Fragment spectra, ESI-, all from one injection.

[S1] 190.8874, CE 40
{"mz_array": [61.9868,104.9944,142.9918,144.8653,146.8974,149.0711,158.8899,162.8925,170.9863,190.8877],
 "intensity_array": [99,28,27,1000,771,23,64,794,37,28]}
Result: Reads as inorganic or metal-containing ion. The spectrum may be mixed. RT = 16.7 min

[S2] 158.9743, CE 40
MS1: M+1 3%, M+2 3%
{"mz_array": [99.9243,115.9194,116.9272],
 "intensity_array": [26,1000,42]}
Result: Reads as inorganic or metal-containing ion. RT = 16.6 min

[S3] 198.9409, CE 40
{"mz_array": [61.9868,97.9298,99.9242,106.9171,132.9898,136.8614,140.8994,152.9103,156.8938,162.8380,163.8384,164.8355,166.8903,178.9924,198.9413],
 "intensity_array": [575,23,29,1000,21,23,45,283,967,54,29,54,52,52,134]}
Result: Reads as inorganic or metal-containing ion. The spectrum may be mixed. RT = 16.4 min

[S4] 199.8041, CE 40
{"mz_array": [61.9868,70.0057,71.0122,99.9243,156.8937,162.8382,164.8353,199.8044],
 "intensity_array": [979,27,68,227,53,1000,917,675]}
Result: Reads as inorganic or metal-containing ion. RT = 16.5 min

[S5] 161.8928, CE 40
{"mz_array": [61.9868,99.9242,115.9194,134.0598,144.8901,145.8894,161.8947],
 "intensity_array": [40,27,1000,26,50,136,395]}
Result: Reads as inorganic or metal-containing ion. The spectrum may be mixed. RT = 16.4 min

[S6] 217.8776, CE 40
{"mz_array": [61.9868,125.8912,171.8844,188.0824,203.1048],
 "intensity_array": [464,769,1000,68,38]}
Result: Reads as inorganic or metal-containing ion. RT = 16.5 min

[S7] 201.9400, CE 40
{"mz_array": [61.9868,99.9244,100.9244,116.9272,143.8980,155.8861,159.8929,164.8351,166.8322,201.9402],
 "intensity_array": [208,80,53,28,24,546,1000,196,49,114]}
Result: Reads as inorganic or metal-containing ion. The spectrum may be mixed. RT = 16.7 min

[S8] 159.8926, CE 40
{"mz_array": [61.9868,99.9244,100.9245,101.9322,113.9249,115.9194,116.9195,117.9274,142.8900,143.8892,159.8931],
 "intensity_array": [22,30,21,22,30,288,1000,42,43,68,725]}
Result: Reads as inorganic or metal-containing ion. The spectrum may be mixed. RT = 16.4 min

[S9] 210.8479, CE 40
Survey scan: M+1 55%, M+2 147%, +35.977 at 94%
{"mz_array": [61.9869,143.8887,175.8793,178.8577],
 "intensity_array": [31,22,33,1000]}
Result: Reads as inorganic or metal-containing ion. RT = 16.5 min

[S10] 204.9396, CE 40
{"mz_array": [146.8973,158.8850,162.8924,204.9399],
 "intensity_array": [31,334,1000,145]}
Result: Reads as inorganic or metal-containing ion. RT = 16.4 min

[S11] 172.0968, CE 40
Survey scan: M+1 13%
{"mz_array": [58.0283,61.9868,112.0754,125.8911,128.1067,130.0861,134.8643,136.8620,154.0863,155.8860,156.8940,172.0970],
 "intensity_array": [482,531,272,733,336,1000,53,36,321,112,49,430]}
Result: Tentative composition C8H14NO3-. RT = 16.5 min

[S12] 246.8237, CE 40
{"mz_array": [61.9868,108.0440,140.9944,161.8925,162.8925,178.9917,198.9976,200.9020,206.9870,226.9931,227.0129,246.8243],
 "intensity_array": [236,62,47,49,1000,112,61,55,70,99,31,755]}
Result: Reads as inorganic or metal-containing ion. The spectrum may be mixed. RT = 16.6 min

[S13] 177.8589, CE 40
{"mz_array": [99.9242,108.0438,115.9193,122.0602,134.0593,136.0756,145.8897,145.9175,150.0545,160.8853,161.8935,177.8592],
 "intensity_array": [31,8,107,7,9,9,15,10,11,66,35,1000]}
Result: Reads as inorganic or metal-containing ion. RT = 16.5 min

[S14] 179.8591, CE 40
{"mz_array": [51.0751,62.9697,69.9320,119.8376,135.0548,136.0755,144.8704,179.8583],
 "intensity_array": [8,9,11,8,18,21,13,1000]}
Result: Reads as inorganic or metal-containing ion. This scan alone may not settle the call. RT = 16.5 min

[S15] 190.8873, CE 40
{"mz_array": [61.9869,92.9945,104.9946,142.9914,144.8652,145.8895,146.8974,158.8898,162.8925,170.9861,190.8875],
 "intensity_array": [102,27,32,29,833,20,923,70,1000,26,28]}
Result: Reads as inorganic or metal-containing ion. The spectrum may be mixed. RT = 16.4 min

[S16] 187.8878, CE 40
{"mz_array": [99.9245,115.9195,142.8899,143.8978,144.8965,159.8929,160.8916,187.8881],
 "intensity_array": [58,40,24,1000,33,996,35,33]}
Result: Reads as inorganic or metal-containing ion. RT = 16.4 min

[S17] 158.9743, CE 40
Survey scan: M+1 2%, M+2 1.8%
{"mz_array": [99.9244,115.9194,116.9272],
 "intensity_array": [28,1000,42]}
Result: Reads as inorganic or metal-containing ion. RT = 16.3 min

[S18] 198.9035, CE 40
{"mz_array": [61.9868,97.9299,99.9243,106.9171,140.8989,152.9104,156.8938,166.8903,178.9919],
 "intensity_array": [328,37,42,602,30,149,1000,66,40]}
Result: Reads as inorganic or metal-containing ion. The spectrum may be mixed. RT = 16.5 min

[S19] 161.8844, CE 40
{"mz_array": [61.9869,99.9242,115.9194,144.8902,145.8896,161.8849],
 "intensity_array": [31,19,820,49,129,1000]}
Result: Reads as inorganic or metal-containing ion. The spectrum may be mixed. RT = 16.4 min

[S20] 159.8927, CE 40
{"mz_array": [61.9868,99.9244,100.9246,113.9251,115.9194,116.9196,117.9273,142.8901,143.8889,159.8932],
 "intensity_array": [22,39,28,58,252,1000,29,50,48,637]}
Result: Reads as inorganic or metal-containing ion. The spectrum may be mixed. RT = 16.7 min

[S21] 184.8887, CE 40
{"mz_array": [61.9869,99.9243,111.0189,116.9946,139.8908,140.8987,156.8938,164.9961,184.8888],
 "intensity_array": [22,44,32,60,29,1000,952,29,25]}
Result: Reads as inorganic or metal-containing ion. RT = 16.4 min

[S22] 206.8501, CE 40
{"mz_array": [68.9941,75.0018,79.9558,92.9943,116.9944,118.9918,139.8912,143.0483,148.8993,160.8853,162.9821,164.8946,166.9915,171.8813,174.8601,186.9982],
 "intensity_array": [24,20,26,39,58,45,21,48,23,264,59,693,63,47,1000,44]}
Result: Reads as inorganic or metal-containing ion. The spectrum may be mixed. RT = 16.6 min

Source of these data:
Source: Mus musculus
Instrument: Thermo Q Exactive Plus Orbitrap
Study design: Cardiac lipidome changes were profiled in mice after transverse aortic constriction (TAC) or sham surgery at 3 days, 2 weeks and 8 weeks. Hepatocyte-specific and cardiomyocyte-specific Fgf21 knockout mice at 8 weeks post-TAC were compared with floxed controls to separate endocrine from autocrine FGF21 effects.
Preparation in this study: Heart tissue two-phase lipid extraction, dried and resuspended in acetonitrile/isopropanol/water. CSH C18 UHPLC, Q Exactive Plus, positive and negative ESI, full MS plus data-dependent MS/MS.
Method: negative ion mode, reversed phase C18
Time: 8 weeks post-surgery
Genotype: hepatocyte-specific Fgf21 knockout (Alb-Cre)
Material: heart
Treatment: transverse aortic constriction
Data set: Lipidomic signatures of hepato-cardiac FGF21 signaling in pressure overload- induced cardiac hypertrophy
